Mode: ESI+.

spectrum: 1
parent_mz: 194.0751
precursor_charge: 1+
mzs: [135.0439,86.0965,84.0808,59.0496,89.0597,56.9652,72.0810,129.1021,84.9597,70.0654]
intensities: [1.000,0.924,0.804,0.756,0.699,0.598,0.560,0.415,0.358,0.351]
Unknown. Eluted at 2.1 min.

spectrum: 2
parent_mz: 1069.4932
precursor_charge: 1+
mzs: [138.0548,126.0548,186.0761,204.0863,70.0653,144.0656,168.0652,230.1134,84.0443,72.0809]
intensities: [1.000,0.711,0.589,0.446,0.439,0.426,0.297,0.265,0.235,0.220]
Fragments with one fitting formula: 168.0652 C8H10NO3+, 144.0656 C6H10NO3+, 138.0548 C7H8NO2+, 126.0548 C6H8NO2+, 84.0443 C4H6NO+, 72.0809 C4H10N+, 70.0653 C4H8N+. Commonly read as 84.0443 (glutamate or glutamine fragment), 70.0653 (proline immonium), though other structures fit. Eluted at 2.3 min.

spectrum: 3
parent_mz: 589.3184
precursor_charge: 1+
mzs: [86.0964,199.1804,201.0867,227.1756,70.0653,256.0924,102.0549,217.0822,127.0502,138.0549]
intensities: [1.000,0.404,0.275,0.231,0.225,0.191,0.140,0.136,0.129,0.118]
Candidate ion formulas, none certain: C25H45N6O10+ (100% of fragment height). Fragments with one fitting formula: 138.0549 C7H8NO2+, 127.0502 C5H7N2O2+, 102.0549 C4H8NO2+, 86.0964 C5H12N+, 70.0653 C4H8N+. Commonly read as 86.0964 (leucine or isoleucine immonium), 70.0653 (proline immonium), though other structures fit. Eluted at 2.4 min.

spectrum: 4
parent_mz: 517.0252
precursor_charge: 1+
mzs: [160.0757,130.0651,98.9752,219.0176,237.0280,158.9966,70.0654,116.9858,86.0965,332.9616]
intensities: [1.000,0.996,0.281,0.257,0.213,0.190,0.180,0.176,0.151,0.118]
Fragments with one fitting formula: 130.0651 C9H8N+, 86.0965 C5H12N+, 70.0654 C4H8N+. Commonly read as 130.0651 (indole methylene), 86.0965 (leucine or isoleucine immonium), 70.0654 (proline immonium), though other structures fit. Eluted at 2.5 min.

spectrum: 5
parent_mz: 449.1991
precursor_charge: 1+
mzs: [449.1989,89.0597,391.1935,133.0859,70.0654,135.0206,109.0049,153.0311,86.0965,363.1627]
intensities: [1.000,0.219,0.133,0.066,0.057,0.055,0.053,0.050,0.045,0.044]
Fragments with one fitting formula: 89.0597 C4H9O2+, 86.0965 C5H12N+, 70.0654 C4H8N+. Commonly read as 89.0597 (polyethylene glycol unit), 86.0965 (leucine or isoleucine immonium), 70.0654 (proline immonium), though other structures fit. Eluted at 3.0 min.

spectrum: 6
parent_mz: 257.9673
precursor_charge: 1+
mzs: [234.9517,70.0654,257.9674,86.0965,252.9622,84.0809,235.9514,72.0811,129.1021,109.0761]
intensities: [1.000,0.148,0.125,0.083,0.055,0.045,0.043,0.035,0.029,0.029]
Unknown. Eluted at 3.0 min.

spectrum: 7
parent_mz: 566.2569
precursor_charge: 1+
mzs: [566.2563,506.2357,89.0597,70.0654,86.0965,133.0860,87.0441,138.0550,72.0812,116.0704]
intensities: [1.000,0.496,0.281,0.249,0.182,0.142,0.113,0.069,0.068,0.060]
Precursor loses C2H4O2 to 506.2357. Fragments with one fitting formula: 138.0550 C7H8NO2+, 116.0704 C5H10NO2+, 89.0597 C4H9O2+, 87.0441 C4H7O2+, 86.0965 C5H12N+, 72.0812 C4H10N+, 70.0654 C4H8N+. Commonly read as 89.0597 (polyethylene glycol unit), 86.0965 (leucine or isoleucine immonium), 70.0654 (proline immonium), though other structures fit. Eluted at 3.2 min.

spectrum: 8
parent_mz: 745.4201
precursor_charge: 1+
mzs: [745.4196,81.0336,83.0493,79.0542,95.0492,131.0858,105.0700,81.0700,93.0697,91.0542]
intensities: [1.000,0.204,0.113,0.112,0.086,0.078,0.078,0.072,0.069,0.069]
[M+Na]+ of C32H66O17, probably HO-PEG16-OH, OCCOCCOCCOCCOCCOCCOCCOCCOCCOCCOCCOCCOCCOCCOCCOCCO. Likely class: Organooxygen compounds. This ion alone may not settle the call. Confidence 0.75. Eluted at 3.3 min.
Peak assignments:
m/z 745.4196 C32H66NaO17+ (precursor)
m/z 131.0858 C10H11+
m/z 105.0700 C8H9+
m/z 95.0492 C6H7O+
m/z 93.0697 C7H9+
m/z 91.0542 C7H7+
m/z 83.0493 C5H7O+
m/z 81.0700 C6H9+
m/z 81.0336 C5H5O+
m/z 79.0542 C6H7+

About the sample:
Organism or sample type: Homo sapiens
MS platform: Q Exactive
Study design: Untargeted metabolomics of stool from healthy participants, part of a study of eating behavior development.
Method: C18 RP-UHPLC, Q Exactive, positive mode
Extract: ethanol-water (9:1)
Material: stool
Clinical group: healthy
Study: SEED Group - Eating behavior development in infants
